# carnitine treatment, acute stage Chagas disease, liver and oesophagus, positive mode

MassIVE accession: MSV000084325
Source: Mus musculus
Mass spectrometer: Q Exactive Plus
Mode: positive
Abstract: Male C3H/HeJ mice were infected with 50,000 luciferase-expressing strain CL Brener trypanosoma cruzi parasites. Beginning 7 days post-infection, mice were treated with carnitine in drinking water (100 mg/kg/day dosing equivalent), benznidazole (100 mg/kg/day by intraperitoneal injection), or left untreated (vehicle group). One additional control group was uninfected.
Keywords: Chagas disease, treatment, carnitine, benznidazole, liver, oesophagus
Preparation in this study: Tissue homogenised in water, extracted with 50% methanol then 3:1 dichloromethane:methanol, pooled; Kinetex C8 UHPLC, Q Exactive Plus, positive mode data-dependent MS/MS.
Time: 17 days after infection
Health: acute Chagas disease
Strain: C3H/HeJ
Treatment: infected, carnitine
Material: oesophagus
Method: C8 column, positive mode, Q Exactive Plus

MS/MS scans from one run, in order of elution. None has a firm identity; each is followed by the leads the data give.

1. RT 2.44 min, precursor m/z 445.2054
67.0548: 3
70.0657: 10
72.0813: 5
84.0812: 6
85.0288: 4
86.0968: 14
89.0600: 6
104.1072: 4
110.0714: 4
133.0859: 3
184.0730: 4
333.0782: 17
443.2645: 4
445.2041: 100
By mass alone: 110.0714 C5H8N3+, 104.1072 C5H14NO+, 89.0600 C4H9O2+, 86.0968 C5H12N+, 85.0288 C4H5O2+, 84.0812 C5H10N+, 72.0813 C4H10N+, 70.0657 C4H8N+, 67.0548 C5H7+.

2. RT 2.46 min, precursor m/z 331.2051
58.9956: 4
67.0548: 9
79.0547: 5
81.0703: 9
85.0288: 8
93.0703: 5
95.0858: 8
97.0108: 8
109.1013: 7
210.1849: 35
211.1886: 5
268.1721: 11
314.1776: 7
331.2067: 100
C16H31N2O3S+; most likely C16H30N2O3S as [M+H]+. No structure assigned. This scan alone may not settle the call.
Peak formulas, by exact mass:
- 58.9956 C2H3S+
- 67.0548 C5H7+
- 79.0547 C6H7+
- 81.0703 C6H9+
- 85.0288 C4H5O2+
- 93.0703 C7H9+
- 95.0858 C7H11+
- 97.0108 C5H5S+
- 109.1013 C8H13+
- 210.1849 C13H24NO+
- 268.1721 C15H26NOS+
- 314.1776 C16H28NO3S+
- 331.2067 C16H31N2O3S+ precursor

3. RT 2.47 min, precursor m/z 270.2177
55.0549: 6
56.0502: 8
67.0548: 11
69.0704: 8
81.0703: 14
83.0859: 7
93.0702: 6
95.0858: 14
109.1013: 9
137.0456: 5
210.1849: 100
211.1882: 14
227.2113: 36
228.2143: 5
C14H28N3O2+; most likely C14H27N3O2 as [M+H]+. No structure assigned.
Peak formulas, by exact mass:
- 55.0549 C4H7+
- 56.0502 C3H6N+
- 67.0548 C5H7+
- 69.0704 C5H9+
- 81.0703 C6H9+
- 83.0859 C6H11+
- 93.0702 C7H9+
- 95.0858 C7H11+
- 109.1013 C8H13+
- 210.1849 C13H24NO+
- 227.2113 C13H27N2O+

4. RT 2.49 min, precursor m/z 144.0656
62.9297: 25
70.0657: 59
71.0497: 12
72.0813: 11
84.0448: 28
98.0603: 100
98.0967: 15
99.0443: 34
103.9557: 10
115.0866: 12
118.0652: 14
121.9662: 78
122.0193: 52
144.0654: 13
Ion formula C6H10NO3+; adduct and structure open. This scan alone may not settle the call.
Peak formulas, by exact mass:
- 71.0497 C4H7O+
- 99.0443 C5H7O2+
- 144.0654 C6H10NO3+ precursor

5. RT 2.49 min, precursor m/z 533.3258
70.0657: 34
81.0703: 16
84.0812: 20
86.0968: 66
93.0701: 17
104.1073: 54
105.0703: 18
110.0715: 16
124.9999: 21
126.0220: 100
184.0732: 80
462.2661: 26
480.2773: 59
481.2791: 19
By mass alone: 105.0703 C8H9+, 104.1073 C5H14NO+, 93.0701 C7H9+, 86.0968 C5H12N+, 84.0812 C5H10N+, 81.0703 C6H9+, 70.0657 C4H8N+.

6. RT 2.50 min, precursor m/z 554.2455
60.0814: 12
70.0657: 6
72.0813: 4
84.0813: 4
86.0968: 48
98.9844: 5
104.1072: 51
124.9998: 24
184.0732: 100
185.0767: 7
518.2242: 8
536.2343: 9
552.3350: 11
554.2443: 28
By mass alone: 104.1072 C5H14NO+, 86.0968 C5H12N+, 70.0657 C4H8N+, 60.0814 C3H10N+. Tentative formulas, best first: C27H37N3NaO8+, score 0.18; C30H34F2N3O5+, score 0.16.

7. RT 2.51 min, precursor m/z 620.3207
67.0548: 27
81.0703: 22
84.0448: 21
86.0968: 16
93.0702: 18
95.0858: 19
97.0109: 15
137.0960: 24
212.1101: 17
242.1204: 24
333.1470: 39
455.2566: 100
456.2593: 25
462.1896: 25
Best ion formula, uncertain: C28H50N3O10S+. Another ion of the same compound would help confirm this.
Peak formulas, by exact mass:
- 67.0548 C5H7+
- 81.0703 C6H9+
- 84.0448 C4H6NO+
- 86.0968 C5H12N+
- 93.0702 C7H9+
- 95.0858 C7H11+
- 97.0109 C5H5S+
- 137.0960 C9H13O+
- 212.1101 C11H18NOS+
- 242.1204 C12H20NO2S+
- 462.1896 C19H32N3O8S+

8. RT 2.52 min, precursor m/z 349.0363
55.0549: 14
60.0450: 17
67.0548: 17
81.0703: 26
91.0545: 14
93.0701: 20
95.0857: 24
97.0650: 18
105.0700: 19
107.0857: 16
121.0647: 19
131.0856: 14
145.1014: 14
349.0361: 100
Likely Sulfadimethoxine, COc1cc(NS(=O)(=O)c2ccc(N)cc2)nc(OC)n1 (C12H14N4O4S, [M+K]+). This scan alone may not settle the call.
Peak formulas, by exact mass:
- 55.0549 C4H7+
- 60.0450 C2H6NO+
- 67.0548 C5H7+
- 81.0703 C6H9+
- 91.0545 C7H7+
- 93.0701 C7H9+
- 95.0857 C7H11+
- 97.0650 C6H9O+
- 105.0700 C8H9+
- 107.0857 C8H11+
- 121.0647 C8H9O+
- 131.0856 C10H11+
- 349.0361 C12H14KN4O4S+ precursor
Ranked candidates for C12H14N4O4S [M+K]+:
- 75% Sulfadimethoxine, COc1cc(NS(=O)(=O)c2ccc(N)cc2)nc(OC)n1
- 25% none of these

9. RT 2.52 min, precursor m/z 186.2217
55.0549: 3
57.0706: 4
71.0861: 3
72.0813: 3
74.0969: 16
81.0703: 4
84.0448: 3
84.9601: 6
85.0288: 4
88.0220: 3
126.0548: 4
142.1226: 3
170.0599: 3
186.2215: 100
Best ion formula, uncertain: C12H28N+.

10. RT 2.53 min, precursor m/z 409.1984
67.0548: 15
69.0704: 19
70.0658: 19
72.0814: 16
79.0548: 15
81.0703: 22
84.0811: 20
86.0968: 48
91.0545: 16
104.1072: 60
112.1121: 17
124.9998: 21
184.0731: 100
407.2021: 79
By mass alone: 112.1121 C7H14N+, 104.1072 C5H14NO+, 91.0545 C7H7+, 86.0968 C5H12N+, 84.0811 C5H10N+, 81.0703 C6H9+, 79.0548 C6H7+, 72.0814 C4H10N+, 70.0658 C4H8N+, 69.0704 C5H9+, 67.0548 C5H7+.

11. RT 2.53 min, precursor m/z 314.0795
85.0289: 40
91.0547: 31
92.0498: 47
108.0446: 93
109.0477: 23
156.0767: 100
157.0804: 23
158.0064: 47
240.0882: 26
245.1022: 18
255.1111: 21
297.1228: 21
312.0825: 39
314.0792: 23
Tentative formulas, best first: C12H16N3O5S+, score 0.56. If right, neutral C12H15N3O5S, [M+H]+. Under C12H16N3O5S+: fragments: 240.0882 C11H14NO5+, 156.0767 C6H10N3O2+, 108.0446 C6H6NO+, 92.0498 C6H6N+, 91.0547 C7H7+, 85.0289 C4H5O2+.

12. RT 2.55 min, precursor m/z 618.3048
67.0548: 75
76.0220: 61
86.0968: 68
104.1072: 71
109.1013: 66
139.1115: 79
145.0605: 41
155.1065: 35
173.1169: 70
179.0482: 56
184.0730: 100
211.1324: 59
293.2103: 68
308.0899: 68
By mass alone: 145.0605 C5H9N2O3+, 109.1013 C8H13+, 104.1072 C5H14NO+, 86.0968 C5H12N+, 67.0548 C5H7+.

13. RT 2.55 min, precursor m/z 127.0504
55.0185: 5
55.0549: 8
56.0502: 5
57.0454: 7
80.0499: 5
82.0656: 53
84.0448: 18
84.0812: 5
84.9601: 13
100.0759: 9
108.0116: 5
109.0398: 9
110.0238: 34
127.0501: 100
C5H7N2O2+; most likely C5H6N2O2 as [M+H]+. No structure assigned.

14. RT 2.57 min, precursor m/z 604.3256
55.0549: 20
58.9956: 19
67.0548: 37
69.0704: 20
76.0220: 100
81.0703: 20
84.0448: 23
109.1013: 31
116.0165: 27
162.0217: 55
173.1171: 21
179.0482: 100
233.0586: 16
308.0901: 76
Best ion formula, uncertain: C28H50N3O9S+. Class: Carboxylic acids and derivatives. This scan alone may not settle the call.
Peak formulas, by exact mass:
- 55.0549 C4H7+
- 58.9956 C2H3S+
- 67.0548 C5H7+
- 69.0704 C5H9+
- 76.0220 C2H6NS+
- 81.0703 C6H9+
- 84.0448 C4H6NO+
- 109.1013 C8H13+
- 116.0165 C4H6NOS+
- 162.0217 C5H8NO3S+
- 173.1171 C9H17O3+
- 179.0482 C5H11N2O3S+

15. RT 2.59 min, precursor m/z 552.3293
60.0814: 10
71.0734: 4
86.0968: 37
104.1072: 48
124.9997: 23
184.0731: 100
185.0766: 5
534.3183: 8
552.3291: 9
Tentatively the lipid LPC 18:2;O2 (C26H50NO9P, [M+H]+).
Peak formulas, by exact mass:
- 60.0814 C3H10N+
- 86.0968 C5H12N+
- 104.1072 C5H14NO+
- 124.9997 C2H6O4P+
- 184.0731 C5H15NO4P+
- 534.3183 C26H49NO8P+
- 552.3291 C26H51NO9P+ precursor

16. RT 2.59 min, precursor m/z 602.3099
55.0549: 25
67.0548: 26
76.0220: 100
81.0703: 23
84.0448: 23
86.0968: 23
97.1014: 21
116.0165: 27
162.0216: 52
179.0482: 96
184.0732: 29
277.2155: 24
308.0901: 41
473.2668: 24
C28H48N3O9S+; most likely C28H47N3O9S as [M+H]+. No structure assigned.
Peak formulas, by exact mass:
- 55.0549 C4H7+
- 67.0548 C5H7+
- 76.0220 C2H6NS+
- 81.0703 C6H9+
- 84.0448 C4H6NO+
- 86.0968 C5H12N+
- 97.1014 C7H13+
- 116.0165 C4H6NOS+
- 162.0216 C5H8NO3S+
- 179.0482 C5H11N2O3S+
- 184.0732 C9H12O4+•

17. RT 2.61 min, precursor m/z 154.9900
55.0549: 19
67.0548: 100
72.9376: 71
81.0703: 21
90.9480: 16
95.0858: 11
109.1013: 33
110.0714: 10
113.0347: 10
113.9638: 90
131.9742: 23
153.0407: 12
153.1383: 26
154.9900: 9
Probably not a sample metabolite as such: iron adduct ion, FeC4H7N2O+.

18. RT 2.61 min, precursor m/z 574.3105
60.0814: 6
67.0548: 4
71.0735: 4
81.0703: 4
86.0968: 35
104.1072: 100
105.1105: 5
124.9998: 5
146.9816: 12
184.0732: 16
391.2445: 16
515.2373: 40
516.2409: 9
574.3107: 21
Tentatively the lipid LPC 18:2;O2 (C26H50NO9P, [M+Na]+).
Peak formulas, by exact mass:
- 60.0814 C3H10N+
- 86.0968 C5H12N+
- 104.1072 C5H14NO+
- 146.9816 C2H5NaO4P+
- 391.2445 C21H36NaO5+
- 515.2373 C23H41NaO9P+
- 574.3107 C26H50NNaO9P+ precursor

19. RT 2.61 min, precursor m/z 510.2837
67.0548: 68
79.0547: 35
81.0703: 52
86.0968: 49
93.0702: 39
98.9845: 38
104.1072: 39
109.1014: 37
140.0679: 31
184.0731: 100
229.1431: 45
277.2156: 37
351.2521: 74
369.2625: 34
By mass alone: 109.1014 C8H13+, 104.1072 C5H14NO+, 93.0702 C7H9+, 86.0968 C5H12N+, 81.0703 C6H9+, 79.0547 C6H7+, 67.0548 C5H7+. Tentative formulas, best first: C23H45NO9P+, score 0.08.

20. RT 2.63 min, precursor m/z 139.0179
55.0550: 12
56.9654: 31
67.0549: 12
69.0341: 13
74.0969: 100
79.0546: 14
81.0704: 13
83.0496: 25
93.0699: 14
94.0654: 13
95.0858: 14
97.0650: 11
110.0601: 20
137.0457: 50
By mass alone: 55.0550 C4H7+.

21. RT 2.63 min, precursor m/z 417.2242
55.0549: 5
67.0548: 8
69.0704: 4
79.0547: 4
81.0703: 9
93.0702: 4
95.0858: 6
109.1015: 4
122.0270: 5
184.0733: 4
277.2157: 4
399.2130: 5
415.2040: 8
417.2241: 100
By mass alone: 109.1015 C8H13+, 95.0858 C7H11+, 93.0702 C7H9+, 81.0703 C6H9+, 79.0547 C6H7+, 69.0704 C5H9+, 67.0548 C5H7+, 55.0549 C4H7+.

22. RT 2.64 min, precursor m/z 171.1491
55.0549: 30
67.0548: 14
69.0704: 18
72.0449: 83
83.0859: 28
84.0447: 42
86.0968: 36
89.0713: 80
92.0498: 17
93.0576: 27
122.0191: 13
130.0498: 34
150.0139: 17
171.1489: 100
Best ion formula, uncertain: C9H19N2O+.
Peak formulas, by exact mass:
- 55.0549 C4H7+
- 67.0548 C5H7+
- 69.0704 C5H9+
- 72.0449 C3H6NO+
- 83.0859 C6H11+
- 84.0447 C4H6NO+
- 86.0968 C5H12N+
- 89.0713 C3H9N2O+
- 92.0498 C6H6N+
- 93.0576 C6H7N+•
- 171.1489 C9H19N2O+ precursor
Ranked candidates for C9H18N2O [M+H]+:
- 10% 3-Cyclohexyl-1,1-dimethylurea, CN(C)C(=O)NC1CCCCC1
- 4% [(E)-hex-2-enyl] N,N-dimethylcarbamimidate, CCCC=CCOC(=N)N(C)C
- 86% none of these

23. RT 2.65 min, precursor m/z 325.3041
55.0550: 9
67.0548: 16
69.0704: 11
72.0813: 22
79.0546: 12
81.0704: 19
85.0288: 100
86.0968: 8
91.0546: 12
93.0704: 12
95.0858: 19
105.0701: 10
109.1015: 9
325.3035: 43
By mass alone: 109.1015 C8H13+, 105.0701 C8H9+, 95.0858 C7H11+, 93.0704 C7H9+, 91.0546 C7H7+, 86.0968 C5H12N+, 85.0288 C4H5O2+, 81.0704 C6H9+, 79.0546 C6H7+, 72.0813 C4H10N+, 69.0704 C5H9+, 67.0548 C5H7+, 55.0550 C4H7+.

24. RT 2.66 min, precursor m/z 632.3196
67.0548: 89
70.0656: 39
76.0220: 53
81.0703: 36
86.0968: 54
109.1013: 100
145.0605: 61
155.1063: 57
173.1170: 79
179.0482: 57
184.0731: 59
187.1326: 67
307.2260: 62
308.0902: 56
By mass alone: 145.0605 C5H9N2O3+, 109.1013 C8H13+, 86.0968 C5H12N+, 81.0703 C6H9+, 70.0656 C4H8N+, 67.0548 C5H7+.

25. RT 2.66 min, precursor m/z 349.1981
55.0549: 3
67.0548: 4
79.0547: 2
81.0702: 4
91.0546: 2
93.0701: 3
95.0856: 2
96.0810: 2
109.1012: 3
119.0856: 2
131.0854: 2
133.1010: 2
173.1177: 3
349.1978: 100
C18H30NaO5+; most likely C18H30O5 as [M+Na]+. No structure assigned.
Peak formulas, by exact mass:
- 55.0549 C4H7+
- 67.0548 C5H7+
- 79.0547 C6H7+
- 81.0702 C6H9+
- 91.0546 C7H7+
- 93.0701 C7H9+
- 95.0856 C7H11+
- 109.1012 C8H13+
- 119.0856 C9H11+
- 131.0854 C10H11+
- 133.1010 C10H13+
- 173.1177 C9H17O3+
- 349.1978 C18H30NaO5+ precursor

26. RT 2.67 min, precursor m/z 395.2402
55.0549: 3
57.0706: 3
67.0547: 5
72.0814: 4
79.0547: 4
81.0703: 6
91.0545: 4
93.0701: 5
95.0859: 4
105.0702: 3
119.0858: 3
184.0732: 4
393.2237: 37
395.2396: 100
Best ion formula, uncertain: C20H36NaO6+. Another ion of the same compound would help confirm this.

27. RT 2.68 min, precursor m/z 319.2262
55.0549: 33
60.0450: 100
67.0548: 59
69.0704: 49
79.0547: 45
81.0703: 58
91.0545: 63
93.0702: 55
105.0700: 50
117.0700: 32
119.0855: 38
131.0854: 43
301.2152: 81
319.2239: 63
By mass alone: 131.0854 C10H11+, 119.0855 C9H11+, 117.0700 C9H9+, 105.0700 C8H9+, 93.0702 C7H9+, 91.0545 C7H7+, 81.0703 C6H9+, 79.0547 C6H7+, 69.0704 C5H9+, 67.0548 C5H7+, 60.0450 C2H6NO+, 55.0549 C4H7+.

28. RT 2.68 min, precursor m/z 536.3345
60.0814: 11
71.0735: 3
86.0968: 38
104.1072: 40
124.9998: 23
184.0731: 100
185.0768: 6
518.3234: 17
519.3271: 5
C26H51NO8P+; most likely C26H50NO8P as [M+H]+. No structure assigned. Class: Glycerophospholipids.
Peak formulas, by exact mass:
- 60.0814 C3H10N+
- 86.0968 C5H12N+
- 104.1072 C5H14NO+
- 124.9998 C2H6O4P+
- 184.0731 C5H15NO4P+
- 518.3234 C26H49NO7P+

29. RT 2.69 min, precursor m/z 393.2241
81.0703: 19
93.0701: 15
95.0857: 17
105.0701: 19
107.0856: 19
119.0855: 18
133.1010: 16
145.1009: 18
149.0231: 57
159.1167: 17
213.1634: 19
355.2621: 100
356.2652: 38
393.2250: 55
Best ion formula, uncertain: C20H34NaO6+.
Peak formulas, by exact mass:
- 81.0703 C6H9+
- 93.0701 C7H9+
- 95.0857 C7H11+
- 105.0701 C8H9+
- 107.0856 C8H11+
- 119.0855 C9H11+
- 133.1010 C10H13+
- 145.1009 C11H13+
- 149.0231 C8H5O3+
- 159.1167 C12H15+
- 213.1634 C16H21+
- 393.2250 C20H34NaO6+ precursor
